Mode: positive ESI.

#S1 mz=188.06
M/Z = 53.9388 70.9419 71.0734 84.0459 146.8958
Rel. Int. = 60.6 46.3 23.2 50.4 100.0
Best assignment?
Reads as inorganic or metal-containing ion. This scan alone may not settle the call. (p = 0.78). Elutes at 1.8 min.

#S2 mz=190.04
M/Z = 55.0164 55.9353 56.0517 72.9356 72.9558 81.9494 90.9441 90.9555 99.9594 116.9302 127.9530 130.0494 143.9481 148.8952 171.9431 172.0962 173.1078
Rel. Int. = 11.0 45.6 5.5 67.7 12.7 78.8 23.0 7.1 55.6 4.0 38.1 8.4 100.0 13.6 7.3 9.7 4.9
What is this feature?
Reads as inorganic or metal-containing ion. (p = 0.80). Elutes at 1.8 min.

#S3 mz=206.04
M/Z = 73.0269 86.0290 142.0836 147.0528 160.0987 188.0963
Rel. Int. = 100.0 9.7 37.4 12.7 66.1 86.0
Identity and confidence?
Reads as inorganic or metal-containing ion. This scan alone may not settle the call. (p = 0.78). Elutes at 1.8 min.

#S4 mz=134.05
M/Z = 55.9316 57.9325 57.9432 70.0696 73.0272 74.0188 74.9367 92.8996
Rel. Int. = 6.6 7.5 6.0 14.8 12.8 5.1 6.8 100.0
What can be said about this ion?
Reads as inorganic or metal-containing ion. (p = 0.80). Elutes at 1.8 min.

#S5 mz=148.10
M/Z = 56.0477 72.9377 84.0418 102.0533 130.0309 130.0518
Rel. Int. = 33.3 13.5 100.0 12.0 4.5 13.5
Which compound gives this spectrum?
Reads as inorganic or metal-containing ion. This scan alone may not settle the call. (p = 0.78). Elutes at 1.8 min.

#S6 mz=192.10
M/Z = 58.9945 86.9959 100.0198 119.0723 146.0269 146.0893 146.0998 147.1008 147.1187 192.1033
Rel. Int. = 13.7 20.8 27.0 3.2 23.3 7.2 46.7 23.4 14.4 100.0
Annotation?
Reads as inorganic or metal-containing ion. This scan alone may not settle the call. (p = 0.78). Elutes at 1.8 min.

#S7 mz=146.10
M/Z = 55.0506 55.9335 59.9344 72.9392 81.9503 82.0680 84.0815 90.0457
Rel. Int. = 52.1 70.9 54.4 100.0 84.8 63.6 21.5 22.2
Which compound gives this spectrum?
Reads as inorganic or metal-containing ion. This scan alone may not settle the call. (p = 0.78). Elutes at 1.8 min.

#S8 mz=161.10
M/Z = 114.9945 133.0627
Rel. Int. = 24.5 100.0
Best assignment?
Reads as inorganic or metal-containing ion. This scan alone may not settle the call. (p = 0.78). Elutes at 1.8 min.

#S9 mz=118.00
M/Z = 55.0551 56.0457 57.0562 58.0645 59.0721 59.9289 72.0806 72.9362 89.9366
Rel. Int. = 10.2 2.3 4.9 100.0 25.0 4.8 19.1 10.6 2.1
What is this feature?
Reads as inorganic or metal-containing ion. This scan alone may not settle the call. (p = 0.78). Elutes at 1.8 min.

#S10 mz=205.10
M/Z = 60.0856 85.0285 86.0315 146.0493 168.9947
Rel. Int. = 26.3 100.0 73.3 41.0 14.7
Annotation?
Reads as inorganic or metal-containing ion. This scan alone may not settle the call. (p = 0.78). Elutes at 1.8 min.

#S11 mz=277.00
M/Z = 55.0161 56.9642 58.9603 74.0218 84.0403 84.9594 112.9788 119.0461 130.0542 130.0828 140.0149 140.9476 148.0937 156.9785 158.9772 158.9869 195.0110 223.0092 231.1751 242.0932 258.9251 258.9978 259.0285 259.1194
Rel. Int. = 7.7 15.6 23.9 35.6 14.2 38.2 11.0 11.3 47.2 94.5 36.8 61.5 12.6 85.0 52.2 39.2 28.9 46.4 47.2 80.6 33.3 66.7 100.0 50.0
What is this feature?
Reads as inorganic or metal-containing ion. This scan alone may not settle the call. (p = 0.78). Elutes at 1.8 min.

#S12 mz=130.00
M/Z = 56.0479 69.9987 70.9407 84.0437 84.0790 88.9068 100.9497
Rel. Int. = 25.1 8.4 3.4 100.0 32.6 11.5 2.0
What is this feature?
Reads as inorganic or metal-containing ion. This scan alone may not settle the call. (p = 0.78). Elutes at 1.8 min.

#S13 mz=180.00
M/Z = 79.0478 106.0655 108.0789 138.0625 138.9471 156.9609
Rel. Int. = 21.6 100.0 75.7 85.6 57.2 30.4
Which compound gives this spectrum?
Reads as inorganic or metal-containing ion. This scan alone may not settle the call. (p = 0.78). Elutes at 1.8 min.

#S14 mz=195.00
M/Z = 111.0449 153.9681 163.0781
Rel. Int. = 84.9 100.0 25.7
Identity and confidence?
Reads as inorganic or metal-containing ion. This scan alone may not settle the call. (p = 0.78). Elutes at 1.8 min.

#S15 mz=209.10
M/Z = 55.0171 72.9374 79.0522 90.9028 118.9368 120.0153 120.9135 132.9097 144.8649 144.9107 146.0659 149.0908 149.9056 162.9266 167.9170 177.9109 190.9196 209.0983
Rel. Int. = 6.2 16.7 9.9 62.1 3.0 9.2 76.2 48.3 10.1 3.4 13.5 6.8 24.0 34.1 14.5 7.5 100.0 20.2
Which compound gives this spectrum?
Reads as inorganic or metal-containing ion. (p = 0.80). Elutes at 1.8 min.

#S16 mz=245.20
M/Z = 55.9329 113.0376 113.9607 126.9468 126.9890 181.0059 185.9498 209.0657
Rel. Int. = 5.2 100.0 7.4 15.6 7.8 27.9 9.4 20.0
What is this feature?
Reads as inorganic or metal-containing ion. This scan alone may not settle the call. (p = 0.78). Elutes at 1.8 min.

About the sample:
Species: Mus musculus
MS platform: ABI Sciex 5600 TripleTOF
Genotype: wild type
Material: serum
Treatment: none (chow diet)
Sample: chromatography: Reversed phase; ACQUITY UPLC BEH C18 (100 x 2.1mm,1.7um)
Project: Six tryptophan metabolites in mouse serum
